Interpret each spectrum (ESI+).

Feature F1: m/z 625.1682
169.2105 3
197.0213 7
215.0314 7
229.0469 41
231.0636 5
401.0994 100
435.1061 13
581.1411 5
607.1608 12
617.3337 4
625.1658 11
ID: Tentative composition C33H30NaO11+. This ion alone may not settle the call. It comes off at 348 s.
Peaks:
625.1658: precursor
607.1608: C33H28NaO10+ (loss of H2O)
435.1061: C22H20NaO8+
401.0994: C22H18NaO6+
231.0636: C11H12NaO4+
229.0469: C11H10NaO4+
215.0314: C10H8NaO4+
197.0213: C10H6NaO3+

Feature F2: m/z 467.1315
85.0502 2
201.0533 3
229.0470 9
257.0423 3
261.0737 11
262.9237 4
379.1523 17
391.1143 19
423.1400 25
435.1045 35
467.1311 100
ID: C23H24NaO9+; most likely C23H24O9 as [M+Na]+. No structure assigned. It comes off at 347 s.

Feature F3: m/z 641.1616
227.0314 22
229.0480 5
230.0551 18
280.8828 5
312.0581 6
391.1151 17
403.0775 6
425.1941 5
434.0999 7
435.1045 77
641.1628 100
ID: C33H30NaO12+; most likely C33H30O12 as [M+Na]+. No structure assigned. It comes off at 366 s.

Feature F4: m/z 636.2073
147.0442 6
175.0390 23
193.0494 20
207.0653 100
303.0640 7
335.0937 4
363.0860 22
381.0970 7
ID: C33H34NO12+; most likely C33H30O12 as [M+NH4]+. No structure assigned. It comes off at 356 s.
Peaks:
381.0970: C21H17O7+
207.0653: C11H11O4+
193.0494: C10H9O4+
175.0390: C10H7O3+
147.0442: C9H7O2+

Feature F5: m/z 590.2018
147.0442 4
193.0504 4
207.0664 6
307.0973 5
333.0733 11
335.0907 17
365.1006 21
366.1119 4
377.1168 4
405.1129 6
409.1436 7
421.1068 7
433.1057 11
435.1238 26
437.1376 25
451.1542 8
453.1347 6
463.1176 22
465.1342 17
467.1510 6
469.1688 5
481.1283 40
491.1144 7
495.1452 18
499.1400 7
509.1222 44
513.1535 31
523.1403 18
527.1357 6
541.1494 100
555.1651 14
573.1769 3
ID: C32H32NO10+; most likely C32H28O10 as [M+NH4]+. No structure assigned. This scan alone may not settle the call. It comes off at 362 s.
Peaks:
555.1651: C32H27O9+ (loss of H2O + NH3)
541.1494: C31H25O9+ (loss of CH7NO)
527.1357: C30H23O9+ (loss of C2H9NO)
523.1403: C31H23O8+ (loss of CH9NO2)
499.1400: C29H23O8+ (loss of C3H9NO2)
495.1452: C30H23O7+ (loss of C2H9NO3)
491.1144: C30H19O7+ (loss of C2H13NO3)
481.1283: C29H21O7+
467.1510: C29H23O6+
465.1342: C29H21O6+
463.1176: C29H19O6+
453.1347: C28H21O6+
451.1542: C29H23O5+
409.1436: C27H21O4+
307.0973: C19H15O4+
207.0664: C11H11O4+

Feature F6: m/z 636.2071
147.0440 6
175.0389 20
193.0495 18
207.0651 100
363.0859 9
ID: C33H34NO12+; most likely C33H30O12 as [M+NH4]+. No structure assigned. It comes off at 350 s.
Peaks:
207.0651: C11H11O4+
193.0495: C10H9O4+
175.0389: C10H7O3+
147.0440: C9H7O2+

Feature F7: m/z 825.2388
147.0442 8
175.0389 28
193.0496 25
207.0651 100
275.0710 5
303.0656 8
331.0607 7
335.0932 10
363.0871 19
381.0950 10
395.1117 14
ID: Tentative composition C44H41O16+. It comes off at 360 s.
Peaks:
363.0871: C21H15O6+
335.0932: C20H15O5+
331.0607: C20H11O5+
303.0656: C19H11O4+
275.0710: C18H11O3+
207.0651: C11H11O4+
193.0496: C10H9O4+
175.0389: C10H7O3+
147.0442: C9H7O2+

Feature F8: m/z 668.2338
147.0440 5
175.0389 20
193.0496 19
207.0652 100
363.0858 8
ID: Tentative composition C34H38NO13+. It comes off at 349 s.
Peaks:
207.0652: C11H11O4+
193.0496: C10H9O4+
175.0389: C10H7O3+
147.0440: C9H7O2+

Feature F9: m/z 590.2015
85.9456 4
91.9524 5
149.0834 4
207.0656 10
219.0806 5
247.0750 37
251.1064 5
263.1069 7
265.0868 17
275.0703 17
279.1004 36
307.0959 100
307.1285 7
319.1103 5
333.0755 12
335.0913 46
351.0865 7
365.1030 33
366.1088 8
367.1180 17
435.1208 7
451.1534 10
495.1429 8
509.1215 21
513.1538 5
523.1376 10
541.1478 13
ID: Tentative composition C32H32NO10+. It comes off at 368 s.

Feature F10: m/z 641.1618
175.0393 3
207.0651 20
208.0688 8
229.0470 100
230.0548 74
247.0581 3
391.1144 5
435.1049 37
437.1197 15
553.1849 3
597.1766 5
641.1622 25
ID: C33H30NaO12+; most likely C33H30O12 as [M+Na]+. No structure assigned. This scan alone may not settle the call. It comes off at 354 s.
Peaks:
641.1622: precursor
597.1766: C32H30NaO10+ (loss of CO2)
437.1197: C31H17O3+
435.1049: C22H20NaO8+
230.0548: C11H11NaO4+•
229.0470: C11H10NaO4+
207.0651: C11H11O4+

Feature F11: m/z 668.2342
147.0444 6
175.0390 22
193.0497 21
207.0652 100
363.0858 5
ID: Tentative composition C34H38NO13+. It comes off at 356 s.
Peaks:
207.0652: C11H11O4+
193.0497: C10H9O4+
175.0390: C10H7O3+
147.0444: C9H7O2+

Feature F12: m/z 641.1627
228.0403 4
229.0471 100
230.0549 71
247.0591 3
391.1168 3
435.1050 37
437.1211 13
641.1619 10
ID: Tentative composition C33H30NaO12+. This ion alone may not settle the call. It comes off at 348 s.
Peaks:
641.1619: precursor
437.1211: C22H22NaO8+
435.1050: C22H20NaO8+
230.0549: C11H11NaO4+•
229.0471: C11H10NaO4+

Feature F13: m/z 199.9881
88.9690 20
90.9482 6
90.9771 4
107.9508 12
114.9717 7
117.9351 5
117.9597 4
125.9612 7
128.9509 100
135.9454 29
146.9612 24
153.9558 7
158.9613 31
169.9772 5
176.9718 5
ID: Reads as inorganic or metal-containing ion. It comes off at 359 s.

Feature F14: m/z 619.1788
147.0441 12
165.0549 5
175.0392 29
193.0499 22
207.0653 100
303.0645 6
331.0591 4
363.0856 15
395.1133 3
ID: Tentative composition C33H31O12+. It comes off at 359 s.
Peaks:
207.0653: C11H11O4+
193.0499: C10H9O4+
175.0392: C10H7O3+
165.0549: C9H9O3+
147.0441: C9H7O2+

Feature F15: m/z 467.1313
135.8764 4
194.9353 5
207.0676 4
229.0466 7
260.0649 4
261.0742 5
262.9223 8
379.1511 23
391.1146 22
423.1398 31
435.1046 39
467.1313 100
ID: Composition C23H24NaO9+; not identified further. May be an in-source fragment. It comes off at 359 s.

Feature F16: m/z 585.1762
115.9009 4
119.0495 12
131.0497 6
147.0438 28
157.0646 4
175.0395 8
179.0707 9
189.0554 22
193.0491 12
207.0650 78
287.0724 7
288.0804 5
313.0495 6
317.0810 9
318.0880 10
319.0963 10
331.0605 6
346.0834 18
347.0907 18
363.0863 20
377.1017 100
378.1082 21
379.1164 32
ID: Tentative composition C33H29O10+. It comes off at 348 s.
Peaks:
377.1017: C22H17O6+
363.0863: C21H15O6+
346.0834: C21H14O5+•
331.0605: C20H11O5+
319.0963: C20H15O4+
317.0810: C20H13O4+
207.0650: C11H11O4+
193.0491: C10H9O4+
189.0554: C11H9O3+
179.0707: C10H11O3+
175.0395: C10H7O3+
157.0646: C11H9O+
147.0438: C9H7O2+
131.0497: C9H7O+
119.0495: C8H7O+

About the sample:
Organism: Stachytarpheta cayennensis
Acquired on: Q Exactive
Latitude and longitude as deposited: 21.64 N, 158.05 W
Method: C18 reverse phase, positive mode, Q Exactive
Material: plant
Extract: methanol-water (4:1)
Title: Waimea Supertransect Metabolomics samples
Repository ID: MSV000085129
